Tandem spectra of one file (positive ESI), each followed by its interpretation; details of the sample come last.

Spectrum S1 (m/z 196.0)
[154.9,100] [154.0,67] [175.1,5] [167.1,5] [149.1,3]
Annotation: Reads as inorganic or metal-containing ion. This scan alone may not settle the call. Estimated probability 0.78. tR 1303 s.

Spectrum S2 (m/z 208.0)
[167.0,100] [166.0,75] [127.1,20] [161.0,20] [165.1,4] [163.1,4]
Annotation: Reads as inorganic or metal-containing ion. This scan alone may not settle the call. Estimated probability 0.78. tR 1301 s.

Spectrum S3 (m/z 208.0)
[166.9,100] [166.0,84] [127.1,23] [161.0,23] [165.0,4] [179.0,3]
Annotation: Reads as inorganic or metal-containing ion. This scan alone may not settle the call. Estimated probability 0.78. tR 1302 s.

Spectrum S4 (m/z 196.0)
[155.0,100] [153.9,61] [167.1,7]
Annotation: Reads as inorganic or metal-containing ion. Estimated probability 0.65. tR 1300 s.

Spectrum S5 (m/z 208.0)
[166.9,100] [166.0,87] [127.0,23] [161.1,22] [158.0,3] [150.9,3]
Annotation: Reads as inorganic or metal-containing ion. This scan alone may not settle the call. Estimated probability 0.75. tR 1298 s.

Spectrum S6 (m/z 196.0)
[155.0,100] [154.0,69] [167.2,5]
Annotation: Reads as inorganic or metal-containing ion. Estimated probability 0.80. tR 1301 s.

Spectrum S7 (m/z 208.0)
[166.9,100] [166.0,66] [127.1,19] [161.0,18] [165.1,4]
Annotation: Reads as inorganic or metal-containing ion. This scan alone may not settle the call. Estimated probability 0.74. tR 1300 s.

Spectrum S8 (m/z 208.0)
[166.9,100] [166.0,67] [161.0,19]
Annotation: Reads as inorganic or metal-containing ion. This scan alone may not settle the call. Estimated probability 0.78. tR 1303 s.

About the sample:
Source: Thalassiosira pseudonana
Acquired on: Thermo Scientific LTQ FT Ultra
Extract: 90:10 water:acetonitrile
Method: reverse phase LC, LTQ FT Ultra, ESI positive
Project: MetaboLights MTBLS144 - GNPS Dissolved organic matter produced by Thalassiosira pseudonana
